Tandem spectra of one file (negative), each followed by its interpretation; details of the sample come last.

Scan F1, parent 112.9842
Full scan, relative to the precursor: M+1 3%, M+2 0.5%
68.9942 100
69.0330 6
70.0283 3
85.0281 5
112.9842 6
Mass differences fit CO2 to 68.9942. [M-H]- of C2HF3O2, probably Trifluoroacetic acid, O=C(O)C(F)(F)F. Likely class: Carboxylic acids and derivatives. Observed at 415 s. Energy setting: 30.
Possible structures for C2HF3O2 [M-H]- (probability): 0.82 Trifluoroacetic acid, O=C(O)C(F)(F)F; 0.18 none of these

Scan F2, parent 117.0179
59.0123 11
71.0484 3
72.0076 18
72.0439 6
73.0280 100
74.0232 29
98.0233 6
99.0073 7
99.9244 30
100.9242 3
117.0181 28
Mass differences fit CO2 to 73.0280. By mass alone: 73.0280 C3H5O2-, 72.0076 C2H2NO2-, 59.0123 C2H3O2-. The spectrum may be mixed. Observed at 416 s. Energy setting: 30.

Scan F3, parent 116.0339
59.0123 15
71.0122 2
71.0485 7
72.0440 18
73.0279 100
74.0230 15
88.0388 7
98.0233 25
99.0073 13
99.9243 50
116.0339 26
Mass differences fit HNCO to 73.0279. By mass alone: 88.0388 C3H6NO2-, 74.0230 C2H4NO2-, 73.0279 C3H5O2-, 72.0440 C3H6NO-, 59.0123 C2H3O2-. The spectrum may be mixed. Observed at 416 s. Energy setting: 30.

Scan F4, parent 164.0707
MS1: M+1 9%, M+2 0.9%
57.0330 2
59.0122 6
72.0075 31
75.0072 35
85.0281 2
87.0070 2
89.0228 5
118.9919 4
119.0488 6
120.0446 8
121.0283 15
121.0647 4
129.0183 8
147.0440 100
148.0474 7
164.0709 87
Mass differences fit NH3 to 147.0440. Tentatively Phenylalanine, NC(Cc1ccccc1)C(=O)O (C9H11NO2, [M-H]-). Likely class: Carboxylic acids and derivatives. Observed at 417 s. Energy setting: 30.
Possible structures for C9H11NO2 [M-H]- (probability): 0.53 Phenylalanine, NC(Cc1ccccc1)C(=O)O; 0.47 none of these

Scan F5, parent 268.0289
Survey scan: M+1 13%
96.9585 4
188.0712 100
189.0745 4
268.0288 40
Mass differences fit SO3 to 188.0712. Formula candidates: C8H14NO5S2-, score 0.17; C12H12ClNO2P-, score 0.10. Observed at 417 s. Energy setting: 30.

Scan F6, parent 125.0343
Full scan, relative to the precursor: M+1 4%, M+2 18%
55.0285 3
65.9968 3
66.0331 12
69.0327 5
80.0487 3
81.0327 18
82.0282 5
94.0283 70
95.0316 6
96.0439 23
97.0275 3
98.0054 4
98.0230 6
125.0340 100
Assigned ions: 98.0230 C4H4NO2-, 82.0282 C4H4NO-, 69.0327 C4H5O-, 66.0331 C4H4N-, 55.0285 C2H3N2-. C5H5N2O2-; most likely C5H6N2O2 as [M-H]-. No structure assigned. Observed at 418 s. Energy setting: 30.

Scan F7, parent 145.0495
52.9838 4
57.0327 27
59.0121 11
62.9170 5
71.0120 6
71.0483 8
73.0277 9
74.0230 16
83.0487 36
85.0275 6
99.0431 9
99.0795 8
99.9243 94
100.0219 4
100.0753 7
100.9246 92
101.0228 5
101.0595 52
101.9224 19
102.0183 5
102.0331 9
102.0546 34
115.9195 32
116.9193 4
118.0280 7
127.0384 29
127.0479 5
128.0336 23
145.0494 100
Mass differences fit H2O to 127.0384, CO2 to 101.0595. By mass alone: 102.0183 C3H4NO3-, 74.0230 C2H4NO2-, 73.0277 C3H5O2-, 71.0120 C3H3O2-, 59.0121 C2H3O2-, 57.0327 C3H5O-. The spectrum may be mixed. Observed at 418 s. Energy setting: 30.

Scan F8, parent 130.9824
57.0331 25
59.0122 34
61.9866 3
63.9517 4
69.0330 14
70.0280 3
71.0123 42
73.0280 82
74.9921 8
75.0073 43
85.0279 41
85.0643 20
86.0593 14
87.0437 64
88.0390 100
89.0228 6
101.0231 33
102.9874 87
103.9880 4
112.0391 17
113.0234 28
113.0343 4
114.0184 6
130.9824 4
Mass differences fit CO to 102.9874. The spectrum may be mixed. Observed at 419 s. Energy setting: 30.

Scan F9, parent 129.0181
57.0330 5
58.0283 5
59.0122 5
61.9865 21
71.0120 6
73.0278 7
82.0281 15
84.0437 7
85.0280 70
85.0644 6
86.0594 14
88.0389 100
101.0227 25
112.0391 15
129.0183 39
Mass differences fit CO2 to 85.0280. The ion is C5H5O4-. This scan alone may not settle the call. The spectrum may be mixed. Observed at 419 s. Energy setting: 30.

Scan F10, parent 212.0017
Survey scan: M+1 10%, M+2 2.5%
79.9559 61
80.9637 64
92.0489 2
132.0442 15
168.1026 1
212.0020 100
Mass differences fit SO3 to 132.0442. Tentatively Indoxyl sulfate, O=S(=O)(O)Oc1c[nH]c2ccccc12 (C8H7NO4S, [M-H]-). Likely class: Organic sulfuric acids and derivatives. Observed at 419 s. Energy setting: 30.
Possible structures for C8H7NO4S [M-H]- (probability): 0.64 Indoxyl sulfate, O=S(=O)(O)Oc1c[nH]c2ccccc12; 0.03 O=S(=O)(O)Oc1ccc2[nH]ccc2c1 (in silico); 0.33 none of these

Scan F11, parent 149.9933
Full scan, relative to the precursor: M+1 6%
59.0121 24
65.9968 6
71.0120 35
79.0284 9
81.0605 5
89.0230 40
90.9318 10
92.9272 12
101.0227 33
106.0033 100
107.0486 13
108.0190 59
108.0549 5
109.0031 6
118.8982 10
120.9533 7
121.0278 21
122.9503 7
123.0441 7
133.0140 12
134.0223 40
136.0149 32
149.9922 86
Mass differences fit CO2 to 106.0033. By mass alone: 89.0230 C3H5O3-, 71.0120 C3H3O2-, 59.0121 C2H3O2-. Observed at 420 s. Energy setting: 30.

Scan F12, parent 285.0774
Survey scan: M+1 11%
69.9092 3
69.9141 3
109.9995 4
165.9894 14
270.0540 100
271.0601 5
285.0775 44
Likely iron adduct ion: FeC13H20NONa-. Observed at 422 s. Energy setting: 30.

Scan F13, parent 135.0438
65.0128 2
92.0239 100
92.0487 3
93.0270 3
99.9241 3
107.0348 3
C8H7O2-; most likely C8H8O2 as [M-H]-. No structure assigned. The spectrum may be mixed. Observed at 422 s. Energy setting: 30.

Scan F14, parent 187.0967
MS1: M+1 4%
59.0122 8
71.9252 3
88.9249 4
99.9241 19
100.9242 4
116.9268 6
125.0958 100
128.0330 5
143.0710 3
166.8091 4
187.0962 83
Tentatively Azelaic acid, O=C(O)CCCCCCCC(=O)O (C9H16O4, [M-H]-). Likely class: Fatty Acyls. Observed at 422 s. Energy setting: 30.
Possible structures for C9H16O4 [M-H]- (probability): 0.53 Azelaic acid, O=C(O)CCCCCCCC(=O)O; 0.06 3-ethylheptanedioic acid, CCC(CCCC(=O)O)CC(=O)O; 0.05 3,4-dimethylheptanedioic acid, CC(CCC(=O)O)C(C)CC(=O)O; 0.36 none of these

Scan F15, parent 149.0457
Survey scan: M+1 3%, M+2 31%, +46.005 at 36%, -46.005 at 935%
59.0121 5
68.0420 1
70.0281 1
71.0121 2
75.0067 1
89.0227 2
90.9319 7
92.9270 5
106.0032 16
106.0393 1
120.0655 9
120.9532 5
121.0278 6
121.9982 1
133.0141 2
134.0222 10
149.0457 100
Ion formula probably C6H5N4O-. Observed at 423 s. Energy setting: 30.

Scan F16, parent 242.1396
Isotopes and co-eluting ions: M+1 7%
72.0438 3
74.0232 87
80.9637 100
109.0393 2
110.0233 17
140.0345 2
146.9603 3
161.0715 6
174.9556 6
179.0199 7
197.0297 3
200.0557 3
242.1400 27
C12H20NO4-; most likely C12H21NO4 as [M-H]-. No structure assigned. This scan alone may not settle the call. Observed at 423 s. Energy setting: 30.

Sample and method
Sample origin: Mus musculus
Instrument: Thermo Q Exactive Orbitrap
Sample metadata: time: day 21 after surgery; method: negative mode; treatment: unilateral ischemia-reperfusion (UIR); material: kidney; strain: C57BL/6; chromatography: Reversed phase; ACQUITY UPLC® HSS T3 column
Data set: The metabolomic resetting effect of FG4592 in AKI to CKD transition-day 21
